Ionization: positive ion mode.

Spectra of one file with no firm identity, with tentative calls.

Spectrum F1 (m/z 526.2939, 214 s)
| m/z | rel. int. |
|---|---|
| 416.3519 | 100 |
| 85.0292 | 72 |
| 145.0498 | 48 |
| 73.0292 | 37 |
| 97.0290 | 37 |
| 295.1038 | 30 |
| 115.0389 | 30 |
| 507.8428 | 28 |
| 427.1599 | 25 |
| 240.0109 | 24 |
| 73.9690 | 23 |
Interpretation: By mass alone: 145.0498 C6H9O4+, 115.0389 C5H7O3+, 97.0290 C5H5O2+. No confident formula. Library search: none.

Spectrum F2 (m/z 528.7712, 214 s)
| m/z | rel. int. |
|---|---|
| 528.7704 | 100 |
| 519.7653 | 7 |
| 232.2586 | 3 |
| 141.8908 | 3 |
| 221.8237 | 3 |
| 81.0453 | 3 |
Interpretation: Likely inorganic or metal-containing ion.

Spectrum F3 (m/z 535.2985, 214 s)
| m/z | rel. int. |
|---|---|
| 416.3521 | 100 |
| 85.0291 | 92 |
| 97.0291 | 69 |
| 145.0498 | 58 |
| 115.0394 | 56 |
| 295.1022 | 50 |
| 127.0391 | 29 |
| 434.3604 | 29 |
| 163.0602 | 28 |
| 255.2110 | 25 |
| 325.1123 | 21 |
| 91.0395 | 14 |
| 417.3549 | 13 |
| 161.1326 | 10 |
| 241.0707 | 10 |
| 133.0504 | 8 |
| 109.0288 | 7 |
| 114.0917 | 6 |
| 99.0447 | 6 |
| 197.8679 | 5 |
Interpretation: By mass alone: 161.1326 C12H17+, 145.0498 C6H9O4+, 133.0504 C5H9O4+, 127.0391 C6H7O3+, 115.0394 C5H7O3+, 114.0917 C6H12NO+, 109.0288 C6H5O2+, 99.0447 C5H7O2+, 97.0291 C5H5O2+, 91.0395 C3H7O3+, 85.0291 C4H5O2+. No confident formula. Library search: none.

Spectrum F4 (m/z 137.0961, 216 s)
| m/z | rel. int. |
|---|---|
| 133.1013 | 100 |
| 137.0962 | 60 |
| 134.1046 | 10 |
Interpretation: The ion is C9H13O+. Possibly formed in the source. Much of the strong signal is not assigned to this ion.

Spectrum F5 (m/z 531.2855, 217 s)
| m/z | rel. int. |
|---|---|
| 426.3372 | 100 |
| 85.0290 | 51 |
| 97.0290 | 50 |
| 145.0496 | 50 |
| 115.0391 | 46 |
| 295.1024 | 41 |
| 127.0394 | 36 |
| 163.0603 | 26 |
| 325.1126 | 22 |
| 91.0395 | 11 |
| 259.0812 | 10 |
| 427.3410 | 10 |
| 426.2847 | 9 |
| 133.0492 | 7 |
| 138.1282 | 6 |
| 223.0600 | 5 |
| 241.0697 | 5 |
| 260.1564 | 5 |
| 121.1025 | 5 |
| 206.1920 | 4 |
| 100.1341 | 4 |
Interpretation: By mass alone: 163.0603 C6H11O5+, 145.0496 C6H9O4+, 138.1282 C9H16N+, 127.0394 C6H7O3+, 115.0391 C5H7O3+, 97.0290 C5H5O2+, 91.0395 C3H7O3+, 85.0290 C4H5O2+. Often a marker: 163.0603 (hexose oxonium); isomers are possible. No confident formula. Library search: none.

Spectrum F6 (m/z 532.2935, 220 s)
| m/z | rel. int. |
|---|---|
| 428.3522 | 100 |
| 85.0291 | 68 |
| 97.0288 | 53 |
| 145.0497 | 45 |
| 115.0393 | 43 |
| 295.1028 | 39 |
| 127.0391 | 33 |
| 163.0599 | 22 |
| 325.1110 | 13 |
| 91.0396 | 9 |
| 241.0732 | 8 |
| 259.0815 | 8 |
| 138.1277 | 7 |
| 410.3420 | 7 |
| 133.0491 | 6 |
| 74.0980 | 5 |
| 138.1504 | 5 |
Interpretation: By mass alone: 145.0497 C6H9O4+, 138.1277 C9H16N+, 127.0391 C6H7O3+, 115.0393 C5H7O3+, 97.0288 C5H5O2+, 91.0396 C3H7O3+. No confident formula. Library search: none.

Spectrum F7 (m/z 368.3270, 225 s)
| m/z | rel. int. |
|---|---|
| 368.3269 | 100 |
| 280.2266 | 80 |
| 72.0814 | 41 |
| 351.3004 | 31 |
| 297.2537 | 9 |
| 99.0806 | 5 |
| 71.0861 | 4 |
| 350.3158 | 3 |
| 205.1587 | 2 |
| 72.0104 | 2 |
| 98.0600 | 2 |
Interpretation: C21H42N3O2+; most likely C21H41N3O2 as [M+H]+. No structure assigned.

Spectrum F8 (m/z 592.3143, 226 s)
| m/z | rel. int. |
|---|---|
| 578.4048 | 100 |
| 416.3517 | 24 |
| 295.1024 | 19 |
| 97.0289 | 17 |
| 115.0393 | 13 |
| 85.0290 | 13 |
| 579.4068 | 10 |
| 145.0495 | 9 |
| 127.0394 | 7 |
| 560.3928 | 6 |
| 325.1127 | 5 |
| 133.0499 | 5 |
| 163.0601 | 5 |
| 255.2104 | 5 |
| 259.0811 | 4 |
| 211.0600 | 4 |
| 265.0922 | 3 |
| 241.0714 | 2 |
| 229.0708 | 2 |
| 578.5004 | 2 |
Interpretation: By mass alone: 133.0499 C5H9O4+, 127.0394 C6H7O3+, 115.0393 C5H7O3+, 97.0289 C5H5O2+, 85.0290 C4H5O2+. No confident formula. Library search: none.

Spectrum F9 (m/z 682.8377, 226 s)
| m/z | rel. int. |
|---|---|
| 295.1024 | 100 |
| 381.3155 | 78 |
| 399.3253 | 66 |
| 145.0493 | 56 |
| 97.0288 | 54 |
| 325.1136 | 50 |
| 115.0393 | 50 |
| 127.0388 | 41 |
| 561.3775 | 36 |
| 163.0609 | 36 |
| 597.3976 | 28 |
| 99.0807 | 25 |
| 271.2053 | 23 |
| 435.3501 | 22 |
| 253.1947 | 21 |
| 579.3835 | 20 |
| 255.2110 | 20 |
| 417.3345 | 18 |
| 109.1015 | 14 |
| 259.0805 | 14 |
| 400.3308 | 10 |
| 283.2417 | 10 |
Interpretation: By mass alone: 163.0609 C6H11O5+, 127.0388 C6H7O3+, 115.0393 C5H7O3+, 109.1015 C8H13+, 99.0807 C6H11O+, 97.0288 C5H5O2+. Often a marker: 163.0609 (hexose oxonium); isomers are possible. No confident formula. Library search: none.

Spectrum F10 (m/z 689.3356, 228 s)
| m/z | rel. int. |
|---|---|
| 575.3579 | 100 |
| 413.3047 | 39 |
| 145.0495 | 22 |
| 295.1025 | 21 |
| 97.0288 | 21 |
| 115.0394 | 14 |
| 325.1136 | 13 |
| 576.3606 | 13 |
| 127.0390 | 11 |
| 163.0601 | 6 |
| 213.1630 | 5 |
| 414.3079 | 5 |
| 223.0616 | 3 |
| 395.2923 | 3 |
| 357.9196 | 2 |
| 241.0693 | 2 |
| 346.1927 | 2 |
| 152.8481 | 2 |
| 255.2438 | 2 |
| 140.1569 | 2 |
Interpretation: By mass alone: 127.0390 C6H7O3+, 115.0394 C5H7O3+, 97.0288 C5H5O2+. No confident formula. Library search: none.

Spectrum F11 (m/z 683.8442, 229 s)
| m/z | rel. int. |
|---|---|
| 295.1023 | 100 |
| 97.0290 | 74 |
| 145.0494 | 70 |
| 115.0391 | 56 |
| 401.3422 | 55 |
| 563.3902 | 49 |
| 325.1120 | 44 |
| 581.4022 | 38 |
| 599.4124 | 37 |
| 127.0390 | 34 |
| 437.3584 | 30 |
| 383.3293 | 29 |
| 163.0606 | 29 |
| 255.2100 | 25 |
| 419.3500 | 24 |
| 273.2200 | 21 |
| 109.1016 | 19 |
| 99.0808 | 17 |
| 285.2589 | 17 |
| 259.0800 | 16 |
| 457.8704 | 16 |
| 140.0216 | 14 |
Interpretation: By mass alone: 163.0606 C6H11O5+, 127.0390 C6H7O3+, 115.0391 C5H7O3+, 109.1016 C8H13+, 99.0808 C6H11O+, 97.0290 C5H5O2+. Often a marker: 163.0606 (hexose oxonium); isomers are possible. No confident formula. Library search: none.

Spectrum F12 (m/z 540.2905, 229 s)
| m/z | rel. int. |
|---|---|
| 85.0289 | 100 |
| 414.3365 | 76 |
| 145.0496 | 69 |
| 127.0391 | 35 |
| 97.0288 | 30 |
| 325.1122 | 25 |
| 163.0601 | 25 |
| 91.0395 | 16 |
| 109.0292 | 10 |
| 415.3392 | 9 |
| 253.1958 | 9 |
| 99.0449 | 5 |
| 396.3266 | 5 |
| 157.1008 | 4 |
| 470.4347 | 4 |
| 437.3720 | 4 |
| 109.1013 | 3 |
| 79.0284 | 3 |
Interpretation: By mass alone: 145.0496 C6H9O4+, 127.0391 C6H7O3+, 97.0288 C5H5O2+, 91.0395 C3H7O3+, 85.0289 C4H5O2+. No confident formula. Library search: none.

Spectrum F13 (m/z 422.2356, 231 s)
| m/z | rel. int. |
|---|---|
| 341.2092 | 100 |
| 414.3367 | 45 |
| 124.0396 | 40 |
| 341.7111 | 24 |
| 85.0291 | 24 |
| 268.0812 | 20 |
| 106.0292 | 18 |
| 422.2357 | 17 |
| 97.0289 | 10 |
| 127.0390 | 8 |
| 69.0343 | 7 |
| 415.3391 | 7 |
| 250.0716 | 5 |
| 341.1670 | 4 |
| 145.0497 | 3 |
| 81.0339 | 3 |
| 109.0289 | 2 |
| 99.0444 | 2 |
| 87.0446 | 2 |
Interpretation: By mass alone: 127.0390 C6H7O3+, 124.0396 C6H6NO2+, 97.0289 C5H5O2+, 85.0291 C4H5O2+. No confident formula. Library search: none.

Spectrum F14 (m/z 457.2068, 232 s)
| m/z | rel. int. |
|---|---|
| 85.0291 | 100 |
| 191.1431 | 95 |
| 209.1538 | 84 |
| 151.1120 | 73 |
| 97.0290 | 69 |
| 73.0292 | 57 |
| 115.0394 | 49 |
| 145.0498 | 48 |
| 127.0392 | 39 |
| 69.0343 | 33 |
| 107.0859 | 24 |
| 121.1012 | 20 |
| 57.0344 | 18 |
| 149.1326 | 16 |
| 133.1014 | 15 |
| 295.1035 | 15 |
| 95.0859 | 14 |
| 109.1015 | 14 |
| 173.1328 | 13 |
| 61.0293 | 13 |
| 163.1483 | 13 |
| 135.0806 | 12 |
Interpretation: Best ion formula, uncertain: C22H33O10+. This spectrum alone may not be enough to confirm it.
Peaks:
- m/z 57.0344 C3H5O+
- m/z 61.0293 C2H5O2+
- m/z 69.0343 C4H5O+
- m/z 73.0292 C3H5O2+
- m/z 85.0291 C4H5O2+
- m/z 95.0859 C7H11+
- m/z 97.0290 C5H5O2+
- m/z 107.0859 C8H11+
- m/z 109.1015 C8H13+
- m/z 115.0394 C5H7O3+
- m/z 121.1012 C9H13+
- m/z 127.0392 C6H7O3+
- m/z 133.1014 C10H13+
- m/z 135.0806 C9H11O+
- m/z 145.0498 C6H9O4+
- m/z 149.1326 C11H17+
- m/z 151.1120 C10H15O+
- m/z 163.1483 C12H19+
- m/z 173.1328 C13H17+
- m/z 191.1431 C13H19O+
- m/z 209.1538 C13H21O2+
- m/z 295.1035 C11H19O9+ (C11H14O lost)

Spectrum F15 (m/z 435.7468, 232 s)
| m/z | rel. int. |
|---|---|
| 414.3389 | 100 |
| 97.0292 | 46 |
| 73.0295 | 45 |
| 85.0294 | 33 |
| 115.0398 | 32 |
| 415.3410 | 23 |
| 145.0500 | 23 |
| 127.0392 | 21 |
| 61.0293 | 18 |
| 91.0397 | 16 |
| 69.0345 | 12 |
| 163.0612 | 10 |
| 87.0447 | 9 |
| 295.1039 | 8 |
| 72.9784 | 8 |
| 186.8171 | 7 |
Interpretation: By mass alone: 145.0500 C6H9O4+, 127.0392 C6H7O3+, 87.0447 C4H7O2+. No confident formula. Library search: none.
